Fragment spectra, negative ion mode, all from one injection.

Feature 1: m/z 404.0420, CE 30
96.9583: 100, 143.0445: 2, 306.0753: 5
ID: Ranked ion formulas (unconfirmed): C19H15FNO4S2- (score 0.70, explains 71%). If right, neutral C19H16FNO4S2, [M-H]-. If C19H15FNO4S2-: main product ions: 306.0753 C18H12NO4-, 96.9583 CH2FS2-. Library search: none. RT 121 s.

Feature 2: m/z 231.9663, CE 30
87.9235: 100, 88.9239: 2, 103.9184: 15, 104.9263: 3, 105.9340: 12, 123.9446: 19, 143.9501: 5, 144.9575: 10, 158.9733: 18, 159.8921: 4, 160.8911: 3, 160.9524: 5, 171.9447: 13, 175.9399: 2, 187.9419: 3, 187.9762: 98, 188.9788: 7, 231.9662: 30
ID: Likely inorganic or metal-containing ion. RT 99 s.

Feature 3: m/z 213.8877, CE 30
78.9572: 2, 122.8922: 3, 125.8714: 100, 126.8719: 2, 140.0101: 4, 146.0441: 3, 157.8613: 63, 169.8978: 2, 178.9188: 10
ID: Likely inorganic or metal-containing ion. RT 92 s.

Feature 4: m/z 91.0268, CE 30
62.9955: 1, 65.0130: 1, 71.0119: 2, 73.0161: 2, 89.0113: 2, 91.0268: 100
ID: Losses from the precursor: H2O to 73.0161, C2H4 to 62.9955. No confident formula. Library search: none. RT 101 s.

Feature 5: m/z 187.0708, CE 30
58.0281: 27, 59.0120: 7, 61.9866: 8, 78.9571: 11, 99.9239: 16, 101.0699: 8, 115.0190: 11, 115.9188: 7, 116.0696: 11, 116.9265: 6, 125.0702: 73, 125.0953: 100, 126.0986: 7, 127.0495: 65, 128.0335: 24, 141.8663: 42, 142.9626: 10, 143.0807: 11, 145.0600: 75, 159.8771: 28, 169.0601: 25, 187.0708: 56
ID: Ion formula C7H11N2O4-; adduct and structure open. Some main peaks are unassigned, so the spectrum may be mixed. The spectrum may be mixed. RT 112 s.

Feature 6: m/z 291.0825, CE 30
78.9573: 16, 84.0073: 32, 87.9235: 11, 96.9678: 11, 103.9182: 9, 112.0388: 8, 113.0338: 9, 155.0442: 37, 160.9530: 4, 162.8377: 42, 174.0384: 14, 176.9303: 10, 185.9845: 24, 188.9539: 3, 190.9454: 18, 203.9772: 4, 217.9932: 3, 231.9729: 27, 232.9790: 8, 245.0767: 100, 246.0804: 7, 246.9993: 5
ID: Ion formula C10H15N2O8-; adduct and structure open. RT 109 s.

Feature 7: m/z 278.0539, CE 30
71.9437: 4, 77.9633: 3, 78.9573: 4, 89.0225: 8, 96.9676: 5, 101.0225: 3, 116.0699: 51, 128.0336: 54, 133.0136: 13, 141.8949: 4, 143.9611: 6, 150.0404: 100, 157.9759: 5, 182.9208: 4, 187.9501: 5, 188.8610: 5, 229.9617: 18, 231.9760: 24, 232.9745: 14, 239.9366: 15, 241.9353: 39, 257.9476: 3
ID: Ion formula probably C9H13ClN3O5-. This ion alone may not settle the call. Some main peaks are unassigned, so the spectrum may be mixed. RT 106 s.

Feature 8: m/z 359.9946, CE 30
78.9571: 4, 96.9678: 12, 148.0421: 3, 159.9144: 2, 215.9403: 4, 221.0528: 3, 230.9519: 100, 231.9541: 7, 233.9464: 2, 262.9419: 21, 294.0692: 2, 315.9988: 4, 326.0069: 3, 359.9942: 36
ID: Likely inorganic or metal-containing ion. RT 117 s.

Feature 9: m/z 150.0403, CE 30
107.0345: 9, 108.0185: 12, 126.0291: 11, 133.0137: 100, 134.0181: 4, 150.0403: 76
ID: Losses from the precursor: NH3 to 133.0137. No confident formula. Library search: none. RT 102 s.

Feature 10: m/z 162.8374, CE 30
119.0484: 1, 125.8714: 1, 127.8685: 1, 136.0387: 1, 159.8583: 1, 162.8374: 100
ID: Likely inorganic or metal-containing ion. RT 83 s.

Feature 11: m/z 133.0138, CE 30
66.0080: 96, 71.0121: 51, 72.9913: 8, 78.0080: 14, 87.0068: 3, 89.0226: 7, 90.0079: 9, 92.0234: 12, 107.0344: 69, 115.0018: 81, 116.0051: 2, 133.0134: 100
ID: Ion formula C4H5O5-; adduct and structure open. Some main peaks are unassigned, so the spectrum may be mixed. RT 102 s.

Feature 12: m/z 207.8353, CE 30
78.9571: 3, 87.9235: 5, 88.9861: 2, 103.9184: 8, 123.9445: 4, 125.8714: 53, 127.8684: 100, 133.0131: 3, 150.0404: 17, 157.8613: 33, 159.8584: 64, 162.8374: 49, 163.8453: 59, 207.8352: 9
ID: Likely inorganic or metal-containing ion. RT 82 s.

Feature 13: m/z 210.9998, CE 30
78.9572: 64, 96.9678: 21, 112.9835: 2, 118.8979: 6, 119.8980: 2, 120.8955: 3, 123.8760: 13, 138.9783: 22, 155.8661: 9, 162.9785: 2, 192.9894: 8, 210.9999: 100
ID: Likely inorganic or metal-containing ion. RT 88 s.

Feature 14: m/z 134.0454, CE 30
92.0235: 6, 107.0344: 16 [C3H7O4- (loss of HCN)], 108.0381: 1, 116.0054: 1, 134.0454: 100 [C4H8NO4- precursor]
ID: Ion formula C4H8NO4-; adduct and structure open. A better scan would help confirm this. RT 96 s.

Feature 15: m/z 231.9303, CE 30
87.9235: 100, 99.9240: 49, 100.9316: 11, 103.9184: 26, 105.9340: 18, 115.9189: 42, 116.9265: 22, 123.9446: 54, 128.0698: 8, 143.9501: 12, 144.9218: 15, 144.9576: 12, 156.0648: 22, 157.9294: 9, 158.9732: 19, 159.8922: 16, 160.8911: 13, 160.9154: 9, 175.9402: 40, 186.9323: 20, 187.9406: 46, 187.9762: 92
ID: Likely inorganic or metal-containing ion. The spectrum may be mixed. RT 110 s.

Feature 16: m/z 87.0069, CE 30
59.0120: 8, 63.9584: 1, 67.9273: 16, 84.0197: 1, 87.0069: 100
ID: Likely inorganic or metal-containing ion. A better scan would help confirm this. RT 91 s.

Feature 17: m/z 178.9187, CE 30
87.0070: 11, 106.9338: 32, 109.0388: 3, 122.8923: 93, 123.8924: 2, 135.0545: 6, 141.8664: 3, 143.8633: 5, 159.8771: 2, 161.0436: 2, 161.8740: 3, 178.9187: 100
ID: Likely inorganic or metal-containing ion. RT 91 s.

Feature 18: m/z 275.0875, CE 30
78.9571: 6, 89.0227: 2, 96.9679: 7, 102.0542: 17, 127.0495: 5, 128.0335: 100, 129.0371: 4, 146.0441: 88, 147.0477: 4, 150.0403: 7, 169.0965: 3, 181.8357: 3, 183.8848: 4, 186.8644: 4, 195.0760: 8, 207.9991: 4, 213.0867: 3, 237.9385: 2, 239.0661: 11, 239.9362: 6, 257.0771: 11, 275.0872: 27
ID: Losses from the precursor: H2O to 257.0771, 2 H2O to 239.0661, C5H7NO3 to 146.0441. No confident formula. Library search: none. RT 94 s.

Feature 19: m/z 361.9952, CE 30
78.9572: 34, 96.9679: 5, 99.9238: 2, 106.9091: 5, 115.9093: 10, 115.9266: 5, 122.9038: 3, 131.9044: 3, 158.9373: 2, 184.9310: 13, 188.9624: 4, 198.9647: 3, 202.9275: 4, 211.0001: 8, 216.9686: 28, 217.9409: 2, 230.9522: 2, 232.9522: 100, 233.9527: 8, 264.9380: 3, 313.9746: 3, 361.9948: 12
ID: Likely inorganic or metal-containing ion. RT 119 s.

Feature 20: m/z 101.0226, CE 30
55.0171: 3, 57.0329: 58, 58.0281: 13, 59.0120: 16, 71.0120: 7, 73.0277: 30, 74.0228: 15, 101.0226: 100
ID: Losses from the precursor: CO to 73.0277, CH2O to 71.0120, C2H2O to 59.0120, CO2 to 57.0329. No confident formula. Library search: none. RT 88 s.

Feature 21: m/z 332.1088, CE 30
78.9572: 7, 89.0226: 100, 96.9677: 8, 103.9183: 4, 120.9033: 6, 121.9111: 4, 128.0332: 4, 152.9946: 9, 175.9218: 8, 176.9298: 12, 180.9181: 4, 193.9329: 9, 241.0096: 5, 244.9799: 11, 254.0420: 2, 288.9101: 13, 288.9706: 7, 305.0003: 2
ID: Ranked ion formulas (unconfirmed): C12H18N3O8- (score 0.14, explains 21%). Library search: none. RT 103 s.

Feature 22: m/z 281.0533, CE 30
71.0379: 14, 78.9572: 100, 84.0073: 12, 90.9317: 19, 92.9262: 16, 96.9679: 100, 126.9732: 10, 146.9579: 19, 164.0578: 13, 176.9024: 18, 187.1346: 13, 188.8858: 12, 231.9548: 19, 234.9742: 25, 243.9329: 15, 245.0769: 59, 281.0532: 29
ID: Likely inorganic or metal-containing ion. RT 104 s.

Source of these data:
Source: Homo sapiens
Material: colorectal cancer cells
Treatment: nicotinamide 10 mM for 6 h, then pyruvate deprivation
Genotype: SIRT3 knockdown (shSIRT3)
Strain: RKO
Time: 72 h pyruvate deprivation
Method: negative mode, HSS T3 reversed phase
Data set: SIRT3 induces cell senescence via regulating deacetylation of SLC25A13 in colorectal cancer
